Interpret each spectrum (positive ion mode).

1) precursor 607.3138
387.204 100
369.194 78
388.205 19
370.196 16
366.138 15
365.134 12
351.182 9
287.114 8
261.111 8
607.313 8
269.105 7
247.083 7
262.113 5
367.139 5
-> C33H43N4O7+; most likely C33H42N4O7 as [M+H]+. No structure assigned. A better scan would help confirm this. RT 4.7 min.
Assigned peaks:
  607.313: C33H43N4O7+ (precursor)
  366.138: C21H20NO5+
  365.134: C17H21N2O7+

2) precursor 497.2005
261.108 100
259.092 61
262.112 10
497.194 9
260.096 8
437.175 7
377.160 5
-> C22H34NaO11+; most likely C22H34O11 as [M+Na]+. No structure assigned. A better scan would help confirm this. RT 4.8 min.
Assigned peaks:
  437.175: C20H30NaO9+ loss of C2H4O2
  261.108: C13H18NaO4+
  259.092: C13H16NaO4+

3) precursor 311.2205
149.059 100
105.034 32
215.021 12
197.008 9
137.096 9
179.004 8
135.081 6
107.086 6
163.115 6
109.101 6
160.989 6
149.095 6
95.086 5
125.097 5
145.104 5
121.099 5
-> C18H31O4+; most likely C18H30O4 as [M+H]+. No structure assigned. RT 4.9 min.
Assigned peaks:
  149.095: C10H13O+
  149.059: C9H9O2+
  137.096: C9H13O+
  135.081: C9H11O+
  125.097: C8H13O+
  109.101: C8H13+
  107.086: C8H11+
  105.034: C7H5O+
  95.086: C7H11+

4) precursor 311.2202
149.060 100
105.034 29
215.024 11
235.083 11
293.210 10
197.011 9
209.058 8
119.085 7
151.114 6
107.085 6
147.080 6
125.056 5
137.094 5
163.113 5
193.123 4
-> C18H31O4+; most likely C18H30O4 as [M+H]+. No structure assigned. RT 4.9 min.
Assigned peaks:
  293.210: C18H29O3+ loss of H2O
  193.123: C12H17O2+
  163.113: C11H15O+
  151.114: C10H15O+
  149.060: C9H9O2+
  147.080: C10H11O+
  119.085: C9H11+
  107.085: C8H11+
  105.034: C7H5O+

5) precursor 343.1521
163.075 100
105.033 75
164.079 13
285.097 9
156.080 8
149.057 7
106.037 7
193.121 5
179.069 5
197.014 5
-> [M+H]+ of C20H22O5; best candidate, uncertain: Di(propylene glycol) dibenzoate, CC(COCC(C)OC(=O)c1ccccc1)OC(=O)c1ccccc1. Likely class: Benzene and substituted derivatives. RT 5.0 min.
Possible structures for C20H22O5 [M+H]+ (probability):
  Di(propylene glycol) dibenzoate, CC(COCC(C)OC(=O)c1ccccc1)OC(=O)c1ccccc1: 0.60
  2-(2-benzoyloxypropoxy)propyl benzoate, CC(COC(=O)c1ccccc1)OCC(C)OC(=O)c1ccccc1: 0.11
  3-(3-benzoyloxypropoxy)propyl benzoate, O=C(OCCCOCCCOC(=O)c1ccccc1)c1ccccc1: 0.10
  2-(1-benzoyloxypropan-2-yloxy)propyl benzoate, CC(COC(=O)c1ccccc1)OC(C)COC(=O)c1ccccc1: 0.09
  none of these: 0.10
Assigned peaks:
  193.121: C12H17O2+
  179.069: C10H11O3+
  163.075: C10H11O2+
  105.033: C7H5O+

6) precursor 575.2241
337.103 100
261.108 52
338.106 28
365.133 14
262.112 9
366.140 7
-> Tentative composition C31H36NaO9+. RT 5.0 min.
Assigned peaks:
  365.133: C20H22NaO5+
  337.103: C18H18NaO5+
  261.108: C13H18NaO4+

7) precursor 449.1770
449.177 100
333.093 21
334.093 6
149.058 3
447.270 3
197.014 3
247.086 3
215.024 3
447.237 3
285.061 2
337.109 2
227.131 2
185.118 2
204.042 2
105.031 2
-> Tentative composition C21H30NaO9+. RT 5.0 min.
Assigned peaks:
  449.177: C21H30NaO9+ (precursor)
  333.093: C15H18NaO7+
  227.131: C12H19O4+
  185.118: C10H17O3+
  105.031: C5H6NaO+

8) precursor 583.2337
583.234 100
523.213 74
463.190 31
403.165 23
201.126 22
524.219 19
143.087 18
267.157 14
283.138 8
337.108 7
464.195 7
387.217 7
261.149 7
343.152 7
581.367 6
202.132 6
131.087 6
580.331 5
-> C26H40NaO13+; most likely C26H40O13 as [M+Na]+. No structure assigned. RT 5.1 min.
Assigned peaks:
  583.234: C26H40NaO13+ (precursor)
  523.213: C24H36NaO11+ loss of C2H4O2
  463.190: C22H32NaO9+
  403.165: C18H27O10+
  343.152: C18H24NaO5+
  337.108: C11H22NaO10+
  283.138: C11H23O8+
  143.087: C11H11+
  131.087: C10H11+

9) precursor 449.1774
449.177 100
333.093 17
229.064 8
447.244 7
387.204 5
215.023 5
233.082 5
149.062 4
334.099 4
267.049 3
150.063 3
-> Tentative composition C21H30NaO9+. A better scan would help confirm this. RT 5.1 min.
Assigned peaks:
  449.177: C21H30NaO9+ (precursor)
  333.093: C15H18NaO7+
  233.082: C13H13O4+

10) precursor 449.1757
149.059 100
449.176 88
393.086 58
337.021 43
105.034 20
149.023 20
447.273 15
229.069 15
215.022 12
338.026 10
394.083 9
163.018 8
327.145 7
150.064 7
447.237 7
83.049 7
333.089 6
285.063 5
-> Tentative composition C21H30NaO9+. A better scan would help confirm this. RT 5.2 min.
Assigned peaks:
  449.176: C21H30NaO9+ (precursor)
  285.063: C12H13O8+
  105.034: C7H5O+
  83.049: C5H7O+

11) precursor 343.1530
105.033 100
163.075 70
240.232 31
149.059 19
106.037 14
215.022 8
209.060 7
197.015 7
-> [M+H]+ of C20H22O5; best candidate, uncertain: Di(propylene glycol) dibenzoate, CC(COCC(C)OC(=O)c1ccccc1)OC(=O)c1ccccc1. Likely class: Benzene and substituted derivatives. RT 5.3 min.
Possible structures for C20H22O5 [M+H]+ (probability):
  Di(propylene glycol) dibenzoate, CC(COCC(C)OC(=O)c1ccccc1)OC(=O)c1ccccc1: 0.57
  2-(2-benzoyloxypropoxy)propyl benzoate, CC(COC(=O)c1ccccc1)OCC(C)OC(=O)c1ccccc1: 0.11
  3-(3-benzoyloxypropoxy)propyl benzoate, O=C(OCCCOCCCOC(=O)c1ccccc1)c1ccccc1: 0.10
  2-(1-benzoyloxypropan-2-yloxy)propyl benzoate, CC(COC(=O)c1ccccc1)OC(C)COC(=O)c1ccccc1: 0.09
  none of these: 0.13
Assigned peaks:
  209.060: C14H9O2+
  163.075: C10H11O2+
  149.059: C9H9O2+
  105.033: C7H5O+

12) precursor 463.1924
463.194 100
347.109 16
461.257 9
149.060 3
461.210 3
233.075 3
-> C22H32NaO9+; most likely C22H32O9 as [M+Na]+. No structure assigned. A better scan would help confirm this. RT 5.3 min.
Assigned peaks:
  463.194: C22H32NaO9+ (precursor)
  347.109: C16H20NaO7+
  149.060: C9H9O2+

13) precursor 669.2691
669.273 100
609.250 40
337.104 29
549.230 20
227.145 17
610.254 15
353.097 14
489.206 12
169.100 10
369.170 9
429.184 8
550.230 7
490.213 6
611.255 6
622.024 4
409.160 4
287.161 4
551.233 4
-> Tentative composition C30H46NaO15+. RT 5.4 min.
Assigned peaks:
  669.273: C30H46NaO15+ (precursor)
  609.250: C28H42NaO13+ loss of C2H4O2
  489.206: C24H34NaO9+
  429.184: C22H30NaO7+
  409.160: C13H29O14+
  369.170: C20H26NaO5+
  287.161: C16H24NaO3+
  227.145: C16H19O+

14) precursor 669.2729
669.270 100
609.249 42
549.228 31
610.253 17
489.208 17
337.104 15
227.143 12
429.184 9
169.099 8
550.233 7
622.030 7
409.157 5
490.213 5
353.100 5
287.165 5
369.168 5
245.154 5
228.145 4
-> C30H46NaO15+; most likely C30H46O15 as [M+Na]+. No structure assigned. A better scan would help confirm this. RT 5.4 min.
Assigned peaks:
  669.270: C30H46NaO15+ (precursor)
  609.249: C28H42NaO13+ loss of C2H4O2
  489.208: C24H34NaO9+
  409.157: C13H29O14+
  369.168: C20H26NaO5+

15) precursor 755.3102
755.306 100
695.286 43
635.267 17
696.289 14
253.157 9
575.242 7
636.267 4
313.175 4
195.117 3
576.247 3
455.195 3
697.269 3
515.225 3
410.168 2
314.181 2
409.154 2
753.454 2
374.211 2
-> Losses from the precursor: C2H4O2 to 695.286, C6H12O6 to 575.242. RT 5.5 min.

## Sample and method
Source: Homo sapiens
MS platform: maXis
Preparation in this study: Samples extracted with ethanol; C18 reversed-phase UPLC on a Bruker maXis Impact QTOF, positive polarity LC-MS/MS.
Material: skin swab
Clinical group: healthy late preterm infant
Method: C18 RP-UPLC maXis Impact positive mode
Accession: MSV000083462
